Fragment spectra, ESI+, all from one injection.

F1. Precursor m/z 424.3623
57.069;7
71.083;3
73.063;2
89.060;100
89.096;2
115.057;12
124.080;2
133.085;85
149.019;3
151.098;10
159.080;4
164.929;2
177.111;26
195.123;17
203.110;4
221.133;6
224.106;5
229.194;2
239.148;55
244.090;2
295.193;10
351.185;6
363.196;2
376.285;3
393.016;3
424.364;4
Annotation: [M+NH4]+ of C22H46O6; probably Laureth-5, CCCCCCCCCCCCOCCOCCOCCOCCOCCO or a near isomer. Likely class: Organooxygen compounds. Retention 17.3 min.
Structure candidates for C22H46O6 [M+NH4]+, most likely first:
Laureth-5, CCCCCCCCCCCCOCCOCCOCCOCCOCCO: 0.47
CCCCCCCCCCC(C)OCCOCCOCCOCCOCCO: 0.17
CCCCCCCCCC(CC)OCCOCCOCCOCCOCCO: 0.09
CCCCCCCC(CCCC)OCCOCCOCCOCCOCCO: 0.04
other: 0.23

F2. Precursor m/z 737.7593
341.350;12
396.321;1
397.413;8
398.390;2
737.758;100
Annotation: Best ion formula, uncertain: C46H97N4O2+. A better scan would help confirm this. Retention 17.5 min.
Structure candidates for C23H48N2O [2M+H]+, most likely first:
1-decyl-3-dodecylurea, CCCCCCCCCCCCNC(=O)NCCCCCCCCCC: 0.30
other: 0.70

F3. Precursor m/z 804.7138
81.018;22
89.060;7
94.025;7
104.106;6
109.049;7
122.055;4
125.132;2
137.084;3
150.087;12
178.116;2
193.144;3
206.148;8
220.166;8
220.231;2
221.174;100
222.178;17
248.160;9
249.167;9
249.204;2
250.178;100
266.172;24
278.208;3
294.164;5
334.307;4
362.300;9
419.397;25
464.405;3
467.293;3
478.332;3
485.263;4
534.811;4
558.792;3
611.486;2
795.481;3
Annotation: Formula: undetermined. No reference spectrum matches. Retention 17.6 min.

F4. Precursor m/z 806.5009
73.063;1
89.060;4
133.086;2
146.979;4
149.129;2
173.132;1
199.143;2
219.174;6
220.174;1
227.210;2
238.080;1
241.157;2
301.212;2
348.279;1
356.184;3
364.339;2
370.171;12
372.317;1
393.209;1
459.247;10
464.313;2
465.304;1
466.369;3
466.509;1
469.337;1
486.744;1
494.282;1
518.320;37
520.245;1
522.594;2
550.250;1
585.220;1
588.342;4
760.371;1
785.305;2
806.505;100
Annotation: Formula: undetermined. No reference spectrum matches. Retention 17.4 min.

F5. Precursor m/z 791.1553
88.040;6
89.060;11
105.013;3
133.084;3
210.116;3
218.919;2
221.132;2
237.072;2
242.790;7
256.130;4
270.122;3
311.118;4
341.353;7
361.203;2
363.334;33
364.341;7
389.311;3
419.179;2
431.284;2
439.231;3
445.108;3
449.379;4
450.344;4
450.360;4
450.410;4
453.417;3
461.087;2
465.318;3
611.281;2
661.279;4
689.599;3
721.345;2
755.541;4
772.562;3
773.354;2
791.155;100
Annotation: Formula: undetermined. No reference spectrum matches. Retention 17.5 min.

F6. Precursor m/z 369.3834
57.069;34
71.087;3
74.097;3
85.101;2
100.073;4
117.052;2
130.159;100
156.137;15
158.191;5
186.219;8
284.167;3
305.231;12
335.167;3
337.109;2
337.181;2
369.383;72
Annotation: C23H49N2O+; most likely C23H48N2O as [M+H]+. No structure assigned. A better scan would help confirm this. Retention 17.6 min.
Structure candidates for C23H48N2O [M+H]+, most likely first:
1-decyl-3-dodecylurea, CCCCCCCCCCCCNC(=O)NCCCCCCCCCC: 0.21
1-octyl-3-tetradecylurea, CCCCCCCCCCCCCCNC(=O)NCCCCCCCC: 0.08
other: 0.71

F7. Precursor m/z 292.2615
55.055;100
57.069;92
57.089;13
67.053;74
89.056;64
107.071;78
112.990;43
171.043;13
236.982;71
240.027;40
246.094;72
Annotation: Best ion formula, uncertain: C17H35NNaO+. Another ion of the same compound would help confirm this. Retention 17.3 min.

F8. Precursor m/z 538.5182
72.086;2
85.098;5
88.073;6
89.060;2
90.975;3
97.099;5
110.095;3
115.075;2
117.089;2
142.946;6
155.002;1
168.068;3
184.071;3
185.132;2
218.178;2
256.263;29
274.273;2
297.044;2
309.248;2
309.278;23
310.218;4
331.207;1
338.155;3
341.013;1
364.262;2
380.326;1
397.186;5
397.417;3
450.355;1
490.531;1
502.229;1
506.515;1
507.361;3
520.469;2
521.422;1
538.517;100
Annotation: Best ion formula, uncertain: C34H68NO3+. Retention 17.7 min.

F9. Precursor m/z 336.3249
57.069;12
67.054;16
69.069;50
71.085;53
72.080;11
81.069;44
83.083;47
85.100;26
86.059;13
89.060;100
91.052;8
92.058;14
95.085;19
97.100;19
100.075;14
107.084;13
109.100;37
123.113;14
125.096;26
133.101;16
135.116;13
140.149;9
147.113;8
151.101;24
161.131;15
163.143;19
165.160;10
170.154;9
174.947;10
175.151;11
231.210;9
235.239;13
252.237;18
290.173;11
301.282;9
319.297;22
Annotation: Precursor loses NH3 to 319.297. Best ion formula, uncertain: C22H42NO+. Retention 17.4 min.

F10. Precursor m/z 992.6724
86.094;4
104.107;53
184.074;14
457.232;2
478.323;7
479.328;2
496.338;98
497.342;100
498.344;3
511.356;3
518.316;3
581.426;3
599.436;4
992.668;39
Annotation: Ion formula C48H101N2O14P2+; adduct and structure open. What was isolated is the M+1 isotope of that ion. Retention 17.6 min.

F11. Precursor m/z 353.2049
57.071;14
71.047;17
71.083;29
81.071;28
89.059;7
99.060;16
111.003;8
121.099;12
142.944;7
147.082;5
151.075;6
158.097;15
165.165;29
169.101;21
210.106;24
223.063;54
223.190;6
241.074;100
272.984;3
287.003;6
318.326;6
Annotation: Formula: undetermined. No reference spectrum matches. Retention 17.2 min.

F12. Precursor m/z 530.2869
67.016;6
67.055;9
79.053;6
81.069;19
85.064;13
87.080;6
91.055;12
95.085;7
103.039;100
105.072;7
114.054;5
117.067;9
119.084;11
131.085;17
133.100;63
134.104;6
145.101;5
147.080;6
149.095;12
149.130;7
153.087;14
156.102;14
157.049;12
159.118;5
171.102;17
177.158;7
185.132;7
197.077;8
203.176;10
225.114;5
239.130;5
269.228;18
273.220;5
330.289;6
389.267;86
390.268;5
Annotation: Precursor loses C2H8NO4P to 389.267. Best ion formula, uncertain: C26H45NO8P+. Retention 17.2 min.

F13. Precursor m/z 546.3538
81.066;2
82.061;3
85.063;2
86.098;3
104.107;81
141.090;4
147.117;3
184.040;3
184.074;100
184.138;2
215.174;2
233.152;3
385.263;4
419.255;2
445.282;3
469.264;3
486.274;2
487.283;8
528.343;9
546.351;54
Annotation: Tentatively the lipid LPC 20:3 (C28H52NO7P, [M+H]+). Retention 17.5 min.

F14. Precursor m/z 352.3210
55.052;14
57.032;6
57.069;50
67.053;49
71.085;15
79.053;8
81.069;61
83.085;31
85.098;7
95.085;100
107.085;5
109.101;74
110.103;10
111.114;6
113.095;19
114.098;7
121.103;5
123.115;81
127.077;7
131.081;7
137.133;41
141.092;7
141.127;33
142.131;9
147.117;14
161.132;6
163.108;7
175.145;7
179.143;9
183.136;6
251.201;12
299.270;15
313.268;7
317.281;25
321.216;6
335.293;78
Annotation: Precursor loses NH3 to 335.293. C22H42NO2+; most likely C22H38O2 as [M+NH4]+. No structure assigned. Likely class: Fatty Acyls. Retention 17.6 min.

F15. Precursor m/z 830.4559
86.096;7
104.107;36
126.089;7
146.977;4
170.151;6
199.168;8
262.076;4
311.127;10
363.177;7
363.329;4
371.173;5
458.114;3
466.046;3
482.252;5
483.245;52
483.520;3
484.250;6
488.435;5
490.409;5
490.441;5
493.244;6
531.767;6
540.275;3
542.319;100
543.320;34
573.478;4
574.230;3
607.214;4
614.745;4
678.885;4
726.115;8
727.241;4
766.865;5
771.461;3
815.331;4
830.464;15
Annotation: Formula: undetermined. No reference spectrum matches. Retention 17.3 min.

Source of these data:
Organism: Mus musculus
MS platform: 6545 Q-TOF LC/MS
Study design: Bronchoalveolar lavage fluid from mice with or without induced acute respiratory distress syndrome (ARDS) was profiled by untargeted metabolomics. ARDS mice were treated with engineered extracellular vesicles carrying IL10 or IL4, compared with LPS-only and sham groups and healthy controls.
Run details: health: ARDS model; extract: chloroform-methanol-water (1:3:1); treatment: sham (no EV treatment); latitude and longitude as deposited: 40.00 N, 83.02 W; material: bronchoalveolar lavage fluid
Title: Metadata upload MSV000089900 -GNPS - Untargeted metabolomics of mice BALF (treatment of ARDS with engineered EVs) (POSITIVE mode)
